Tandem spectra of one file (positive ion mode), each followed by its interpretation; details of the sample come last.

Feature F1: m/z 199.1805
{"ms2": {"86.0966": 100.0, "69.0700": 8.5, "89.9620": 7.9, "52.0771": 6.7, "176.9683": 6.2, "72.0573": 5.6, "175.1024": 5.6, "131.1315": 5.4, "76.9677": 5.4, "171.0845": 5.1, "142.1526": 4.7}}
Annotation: Ranked ion formulas (unconfirmed): C11H23N2O+, score 0.08. Small ions: 86.0966 C5H12N+, 69.0700 C5H9+. It comes off at 276 s.

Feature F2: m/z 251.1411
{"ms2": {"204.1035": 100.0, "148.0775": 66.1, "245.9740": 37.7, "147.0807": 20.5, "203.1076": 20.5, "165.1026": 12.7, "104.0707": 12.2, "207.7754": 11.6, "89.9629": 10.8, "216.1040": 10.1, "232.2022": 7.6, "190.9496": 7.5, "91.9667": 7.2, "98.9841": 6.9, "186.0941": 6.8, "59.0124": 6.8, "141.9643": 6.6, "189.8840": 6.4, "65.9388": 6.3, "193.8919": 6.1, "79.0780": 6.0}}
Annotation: Neutral losses: H2O + NH3 to 216.1040. Small ions: 165.1026 C9H13N2O+, 104.0707 C4H10NO2+, 59.0124 C2H3O2+. It comes off at 282 s.

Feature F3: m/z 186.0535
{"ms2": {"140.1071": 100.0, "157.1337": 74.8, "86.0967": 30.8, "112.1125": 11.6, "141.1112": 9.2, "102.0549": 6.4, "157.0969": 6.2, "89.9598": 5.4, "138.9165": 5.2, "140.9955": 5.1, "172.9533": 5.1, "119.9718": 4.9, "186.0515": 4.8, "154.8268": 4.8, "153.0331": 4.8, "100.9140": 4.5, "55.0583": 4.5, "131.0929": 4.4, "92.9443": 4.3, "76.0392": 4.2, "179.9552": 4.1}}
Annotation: Best ion formula, uncertain: C9H9NNaO2+. Another ion of the same compound would help confirm this. Much of the strong signal is not assigned to this ion. It comes off at 334 s.

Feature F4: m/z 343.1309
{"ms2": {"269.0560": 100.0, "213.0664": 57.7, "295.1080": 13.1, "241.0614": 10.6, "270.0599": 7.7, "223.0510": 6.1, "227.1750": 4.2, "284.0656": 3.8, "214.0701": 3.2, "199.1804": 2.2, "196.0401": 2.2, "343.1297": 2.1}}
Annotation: Ranked ion formulas (unconfirmed): C18H19N2O5+, score 0.30. It comes off at 339 s.

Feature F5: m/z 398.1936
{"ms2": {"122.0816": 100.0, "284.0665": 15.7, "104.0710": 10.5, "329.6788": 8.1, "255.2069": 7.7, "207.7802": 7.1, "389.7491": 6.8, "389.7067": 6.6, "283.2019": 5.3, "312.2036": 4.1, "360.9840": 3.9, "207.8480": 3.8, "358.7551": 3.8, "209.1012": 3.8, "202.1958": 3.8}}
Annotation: Small ions: 122.0816 C4H12NO3+, 104.0710 C4H10NO2+. It comes off at 384 s.

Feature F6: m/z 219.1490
{"ms2": {"174.1276": [100.0, "C12H16N+ loss of CH3NO"], "120.0808": [60.4, "C8H10N+ loss of C5H9NO"], "207.7827": 10.1, "143.8807": 8.3, "138.1546": 6.0, "211.0829": 6.0, "109.1247": 6.0, "80.0689": 5.8, "96.0577": 5.8, "54.0739": 5.8, "76.9202": 5.7, "81.8701": 5.4, "128.9467": 5.3, "96.1182": 5.2}}
Annotation: Best ion formula, uncertain: C13H19N2O+. A better scan would help confirm this. Estimated probability 0.84. It comes off at 536 s.

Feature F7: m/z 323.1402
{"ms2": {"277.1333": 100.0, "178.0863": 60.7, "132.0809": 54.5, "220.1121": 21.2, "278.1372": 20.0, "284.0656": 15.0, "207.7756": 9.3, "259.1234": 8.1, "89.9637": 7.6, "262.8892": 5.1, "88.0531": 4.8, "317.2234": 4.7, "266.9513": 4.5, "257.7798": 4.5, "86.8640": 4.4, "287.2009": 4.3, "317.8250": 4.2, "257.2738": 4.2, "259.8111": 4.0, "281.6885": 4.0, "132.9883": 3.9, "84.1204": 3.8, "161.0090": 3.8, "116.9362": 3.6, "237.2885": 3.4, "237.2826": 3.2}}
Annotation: Ranked ion formulas (unconfirmed): C19H19N2O3+, score 0.96. Top candidate: [M+H]+ of C19H18N2O3. Assuming C19H19N2O3+: fragment formulas: 277.1333 C18H17N2O+, 259.1234 C18H15N2+, 220.1121 C16H14N+, 178.0863 C10H12NO2+, 132.0809 C9H10N+. Neutral losses: CH2O2 to 277.1333. It comes off at 575 s.

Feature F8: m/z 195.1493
{"ms2": {"167.1545": [100.0, "C10H19N2+ loss of CO"], "138.1278": [15.5, "C9H16N+ loss of C2H3NO"], "186.2340": 5.6, "148.8429": 5.6, "125.1243": 5.5, "175.9517": 5.4, "137.9304": 5.4, "133.1196": 5.3, "77.8864": 5.0, "142.8230": 4.9, "77.0167": 4.7, "51.9045": 4.5}}
Annotation: Composition C11H19N2O+; not identified further. A better scan would help confirm this. Estimated probability 0.97. It comes off at 581 s.

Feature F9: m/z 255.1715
{"ms2": {"227.1756": [100.0, "C12H23N2O2+ loss of CO"], "128.1073": [32.5, "C7H14NO+ loss of C6H9NO2"], "110.0969": [4.3, "C7H12N+ loss of C6H11NO3"], "207.7755": 2.1, "89.9640": 2.0, "249.9932": 2.0}}
Annotation: Best ion formula, uncertain: C13H23N2O3+. Class: Carboxylic acids and derivatives. Estimated probability 0.73. It comes off at 601 s.

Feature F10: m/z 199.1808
{"ms2": {"154.1594": [100.0, "C10H20N+ loss of CH3NO"], "86.0969": [12.5, "C5H12N+ loss of C6H11NO"], "155.1634": 6.4, "89.9634": 4.0, "76.0283": 3.4, "101.9235": 3.4, "78.9411": 3.4, "142.1183": 3.3, "108.0409": 3.2, "169.2073": 3.2, "157.9025": 3.2, "144.8106": 3.2, "116.0908": 3.0, "73.1072": 2.9, "62.9550": 2.9, "187.0461": 2.8, "104.8587": 2.8, "90.8963": 2.8, "129.1654": 2.7, "50.9951": 2.5, "179.8139": 2.5, "56.8962": 2.5}}
Annotation: Best ion formula, uncertain: C11H23N2O+. A better scan would help confirm this. Estimated probability 0.69. It comes off at 607 s.

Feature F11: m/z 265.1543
{"ms2": {"177.0546": [100.0, "C10H9O3+ loss of C4H12N2"], "89.9627": 11.5, "249.9947": 8.7, "207.7695": 8.2, "174.0535": 6.4, "248.0266": 6.4, "158.1690": 5.6, "198.1561": 5.6, "257.2182": 5.5, "179.1994": 5.0}}
Annotation: Best ion formula, uncertain: C14H21N2O3+. A better scan would help confirm this. Estimated probability 0.72. It comes off at 618 s.
Chance of each structure for C14H20N2O3 [M+H]+: 0.26 Feruloylputrescine, COc1cc(C=CC(=O)NCCCCN)ccc1O; 0.74 other

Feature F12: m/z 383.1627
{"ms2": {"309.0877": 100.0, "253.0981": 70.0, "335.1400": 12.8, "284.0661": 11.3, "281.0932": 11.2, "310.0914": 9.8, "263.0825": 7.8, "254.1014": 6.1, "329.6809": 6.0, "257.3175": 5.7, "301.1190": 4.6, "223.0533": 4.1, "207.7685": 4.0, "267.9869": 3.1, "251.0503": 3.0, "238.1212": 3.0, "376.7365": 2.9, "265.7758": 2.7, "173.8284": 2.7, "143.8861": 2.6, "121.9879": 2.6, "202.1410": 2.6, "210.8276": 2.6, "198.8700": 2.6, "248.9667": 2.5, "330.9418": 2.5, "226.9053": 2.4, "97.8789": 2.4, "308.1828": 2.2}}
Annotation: Ranked ion formulas (unconfirmed): C16H28N2NaO5S+, score 0.11. It comes off at 622 s.

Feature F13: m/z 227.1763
{"ms2": {"182.1543": [100.0, "C11H20NO+ loss of CH3NO"], "199.1808": [77.9, "C11H23N2O+ loss of CO"], "154.1593": [14.9, "C10H20N+ loss of C2H3NO2"], "86.0968": [11.9, "C5H12N+ loss of C7H11NO2"], "180.1027": 7.4, "200.1847": 5.3, "183.1571": 4.9, "89.9611": 4.6, "207.7615": 4.6, "205.1179": 3.7, "167.0436": 3.6, "180.1803": 3.6, "113.1542": 3.4, "178.9826": 3.3, "172.0610": 3.2, "132.1185": 3.1, "105.8676": 3.0, "105.8695": 2.9}}
Annotation: Likely formula C12H22N2O2 ([M+H]+, ion C12H23N2O2+). Class: Carboxylic acids and derivatives. A better scan would help confirm this. Estimated probability 0.72. It comes off at 639 s.
Chance of each structure for C12H22N2O2 [M+H]+: 0.28 Cyclo-(Leu-Ile), CCC(C)C1N=C(O)C(CC(C)C)N=C1O; 0.11 Cyclo(L-leucyl-leucyl), CC(C)CC1NC(=O)C(CC(C)C)NC1=O; 0.61 other

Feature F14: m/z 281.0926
{"ms2": {"222.0790": [100.0, "C14H10N2O+•"], "235.0868": [45.2, "C15H11N2O+ loss of CH2O2"], "251.0820": [40.5, "C15H11N2O2+ loss of CH2O"], "223.0873": [21.3, "C14H11N2O+ loss of C2H2O2"], "250.0037": 12.5, "207.7600": 12.0, "89.9613": 10.1, "281.0924": [9.0, "precursor"], "257.3030": 9.0, "257.2780": 8.7, "221.0725": 8.2, "141.8190": 8.0, "162.0178": 7.4, "143.8788": 7.4, "165.9831": 7.3, "197.1188": 7.1, "85.1166": 7.1, "65.0870": 6.7, "69.9265": 6.5, "71.9665": 6.3, "87.9901": 5.3}}
Annotation: Likely formula C16H12N2O3 ([M+H]+, ion C16H13N2O3+). Estimated probability 0.77. It comes off at 650 s.

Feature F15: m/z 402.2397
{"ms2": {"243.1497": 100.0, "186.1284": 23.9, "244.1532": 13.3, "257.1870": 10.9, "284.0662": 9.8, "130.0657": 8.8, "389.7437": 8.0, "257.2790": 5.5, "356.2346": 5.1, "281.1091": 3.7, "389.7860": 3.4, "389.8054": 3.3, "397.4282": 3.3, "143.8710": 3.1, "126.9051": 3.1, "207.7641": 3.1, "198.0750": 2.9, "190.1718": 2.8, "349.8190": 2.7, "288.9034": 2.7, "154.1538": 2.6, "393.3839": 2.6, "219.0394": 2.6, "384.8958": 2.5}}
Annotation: Ranked ion formulas (unconfirmed): C22H32N3O4+, score 0.66. Top candidate: [M+H]+ of C22H31N3O4. Assuming C22H32N3O4+: main product ions: 356.2346 C21H30N3O2+, 257.1870 C13H25N2O3+, 243.1497 C15H19N2O+, 186.1284 C13H16N+, 130.0657 C9H8N+. It comes off at 666 s.

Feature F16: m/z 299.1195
{"ms2": {"271.1238": [100.0, "C19H15N2+ loss of CO"], "154.0657": [81.3, "C11H8N+ loss of C9H7NO"], "130.0657": [46.3, "C9H8N+ loss of C11H7NO"], "182.0608": [43.4, "C12H8NO+ loss of C8H7N"], "272.1275": 22.0, "284.0662": 21.6, "89.9617": 11.3, "155.0688": 7.7, "257.2555": 7.6, "93.9340": 6.1, "257.3217": 5.9, "136.0616": 5.9, "145.1697": 5.8, "215.0320": 5.7, "71.9089": 5.7, "264.9232": 5.7, "176.1286": 5.7, "187.0203": 5.5, "171.0008": 5.4, "256.7903": 5.3, "77.9442": 5.3, "143.8697": 5.3, "99.0643": 5.2, "85.9902": 5.1, "112.9645": 5.0, "72.0502": 4.9, "151.9443": 4.9, "231.8866": 4.8, "72.8762": 4.7, "91.8662": 4.6, "74.0309": 4.3, "112.9624": 4.3}}
Annotation: Best ion formula, uncertain: C20H15N2O+. The call may need more than this one scan. Estimated probability 0.62. It comes off at 679 s.

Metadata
Species: Pseudomonas
Strain: KRD205
Title: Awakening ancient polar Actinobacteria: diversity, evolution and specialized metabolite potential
